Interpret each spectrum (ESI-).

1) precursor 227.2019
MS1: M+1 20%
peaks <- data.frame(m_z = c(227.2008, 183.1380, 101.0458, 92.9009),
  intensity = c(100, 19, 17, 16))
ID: C14H27O2-; most likely C14H28O2 as [M-H]-. No structure assigned. Retention time: 19.4 min. CE 77.

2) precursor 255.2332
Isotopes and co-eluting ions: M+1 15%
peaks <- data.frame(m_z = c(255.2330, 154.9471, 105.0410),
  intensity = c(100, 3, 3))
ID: Ion formula C16H31O2-; adduct and structure open. A better scan would help confirm this. Retention time: 19.4 min. CE 77.

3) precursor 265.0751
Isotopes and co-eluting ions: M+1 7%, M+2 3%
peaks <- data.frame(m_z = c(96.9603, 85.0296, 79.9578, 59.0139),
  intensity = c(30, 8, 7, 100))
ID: Ion formula C10H17O6S-; adduct and structure open. A better scan would help confirm this. Retention time: 19.4 min. CE 77.
Peak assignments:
  m/z 96.9603 HO4S- loss of C10H16O2
  m/z 85.0296 C4H5O2- loss of C6H12O4S
  m/z 59.0139 C2H3O2-

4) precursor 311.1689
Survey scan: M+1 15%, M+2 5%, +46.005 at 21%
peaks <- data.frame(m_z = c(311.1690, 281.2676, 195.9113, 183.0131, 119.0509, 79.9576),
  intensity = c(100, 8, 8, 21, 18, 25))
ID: [M-H]- of C17H28O3S; a weak lead is 4-undecan-3-ylbenzenesulfonic acid, CCCCCCCCC(CC)c1ccc(S(=O)(=O)O)cc1 or something close to it. Class: Benzene and substituted derivatives. Retention time: 19.3 min. CE 77.
Peak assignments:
  m/z 311.1690 precursor
  m/z 183.0131 C8H7O3S- loss of C9H20
  m/z 119.0509 C8H7O- loss of C9H20O2S
Chance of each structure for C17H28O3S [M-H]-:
  C11-LAS, CCCCCCC(CCCC)c1ccc(S(=O)(=O)O)cc1 28%
  4-undecan-3-ylbenzenesulfonic acid, CCCCCCCCC(CC)c1ccc(S(=O)(=O)O)cc1 7%
  4-undecan-2-ylbenzenesulfonic acid, CCCCCCCCCC(C)c1ccc(S(=O)(=O)O)cc1 3%
  none of these 62%

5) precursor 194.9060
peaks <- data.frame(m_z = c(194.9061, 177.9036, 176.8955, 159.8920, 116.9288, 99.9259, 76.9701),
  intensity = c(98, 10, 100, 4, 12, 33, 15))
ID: Reads as inorganic or metal-containing ion. Retention time: 19.3 min. CE 77.

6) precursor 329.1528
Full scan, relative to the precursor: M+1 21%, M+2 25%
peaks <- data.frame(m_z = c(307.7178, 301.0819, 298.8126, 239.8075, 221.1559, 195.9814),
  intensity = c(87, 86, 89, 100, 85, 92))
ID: Tentative composition C17H26ClO4-. A better scan would help confirm this. Much of the strong signal is not assigned to this ion. Retention time: 19.4 min. CE 77.

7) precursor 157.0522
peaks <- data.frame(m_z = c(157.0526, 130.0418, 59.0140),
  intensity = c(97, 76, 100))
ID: Ion formula C8H5N4-; adduct and structure open. A better scan would help confirm this. The spectrum may be mixed. Retention time: 19.4 min. CE 77.

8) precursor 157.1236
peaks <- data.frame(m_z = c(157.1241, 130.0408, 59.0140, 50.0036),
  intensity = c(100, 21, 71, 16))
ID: C9H17O2-; most likely C9H18O2 as [M-H]-. No structure assigned. The spectrum may be mixed. Retention time: 19.3 min. CE 77.
Peak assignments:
  m/z 157.1241 precursor
  m/z 59.0140 C2H3O2- loss of C7H14
Chance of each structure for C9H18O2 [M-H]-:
  Heptyl acetate, CCCCCCCOC(C)=O 28%
  none of these 72%

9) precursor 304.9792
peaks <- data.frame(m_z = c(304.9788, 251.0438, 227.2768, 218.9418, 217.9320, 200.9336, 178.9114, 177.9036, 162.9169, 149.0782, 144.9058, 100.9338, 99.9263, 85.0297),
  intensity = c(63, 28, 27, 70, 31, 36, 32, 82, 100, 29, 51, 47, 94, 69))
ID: Reads as inorganic or metal-containing ion. Retention time: 19.3 min. CE 77.

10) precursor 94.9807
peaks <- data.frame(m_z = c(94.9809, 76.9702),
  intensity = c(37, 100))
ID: CH3O3S-; most likely CH4O3S as [M-H]-. No structure assigned. A better scan would help confirm this. Retention time: 19.4 min. CE 77.
Peak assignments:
  m/z 94.9809 precursor
  m/z 76.9702 CHO2S- loss of H2O
Chance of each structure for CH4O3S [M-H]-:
  Methanesulfonic acid, CS(=O)(=O)O 29%
  C=S(=O)(O)O 5%
  hydroxymethanesulfinic acid, O=S(O)CO 3%
  none of these 63%

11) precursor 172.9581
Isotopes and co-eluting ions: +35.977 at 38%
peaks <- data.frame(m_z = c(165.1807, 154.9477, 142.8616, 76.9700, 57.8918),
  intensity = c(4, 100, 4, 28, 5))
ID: Reads as inorganic or metal-containing ion. Retention time: 19.3 min. CE 77.

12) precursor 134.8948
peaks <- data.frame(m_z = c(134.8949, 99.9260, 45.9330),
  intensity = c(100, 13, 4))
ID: Reads as inorganic or metal-containing ion. A better scan would help confirm this. Retention time: 19.4 min. CE 77.

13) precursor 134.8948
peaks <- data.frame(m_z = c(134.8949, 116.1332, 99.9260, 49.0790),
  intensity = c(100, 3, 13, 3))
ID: Reads as inorganic or metal-containing ion. A better scan would help confirm this. Retention time: 19.3 min. CE 77.

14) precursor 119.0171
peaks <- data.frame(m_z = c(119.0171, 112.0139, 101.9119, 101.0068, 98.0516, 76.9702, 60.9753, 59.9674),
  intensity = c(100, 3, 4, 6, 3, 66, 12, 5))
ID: Tentative composition C4H7O2S-. Class: Sulfonyls. Retention time: 19.3 min. CE 77.
Peak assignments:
  m/z 119.0171 precursor
  m/z 101.0068 C4H5OS- loss of H2O
  m/z 76.9702 CHO2S- loss of C3H6
  m/z 60.9753 CHOS- loss of C3H6O

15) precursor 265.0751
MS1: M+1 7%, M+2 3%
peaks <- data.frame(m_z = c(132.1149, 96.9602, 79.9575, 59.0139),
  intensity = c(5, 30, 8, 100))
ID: Tentative composition C10H17O6S-. A better scan would help confirm this. Retention time: 19.3 min. CE 77.
Peak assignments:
  m/z 96.9602 HO4S- loss of C10H16O2
  m/z 59.0139 C2H3O2-

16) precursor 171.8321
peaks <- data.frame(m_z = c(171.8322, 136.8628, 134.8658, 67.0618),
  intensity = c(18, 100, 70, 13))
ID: Reads as inorganic or metal-containing ion. A better scan would help confirm this. Retention time: 19.3 min. CE 77.

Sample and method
Organism: Escherichia coli
Acquired on: Thermo Orbitrap Exploris 240
Preparation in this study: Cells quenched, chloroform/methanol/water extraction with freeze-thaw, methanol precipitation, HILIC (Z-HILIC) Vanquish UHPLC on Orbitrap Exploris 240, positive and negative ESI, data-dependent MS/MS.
Time: 2 h
Material: bacterial cell pellet
Dose: 4x MIC
Strain: clinical isolate
Project: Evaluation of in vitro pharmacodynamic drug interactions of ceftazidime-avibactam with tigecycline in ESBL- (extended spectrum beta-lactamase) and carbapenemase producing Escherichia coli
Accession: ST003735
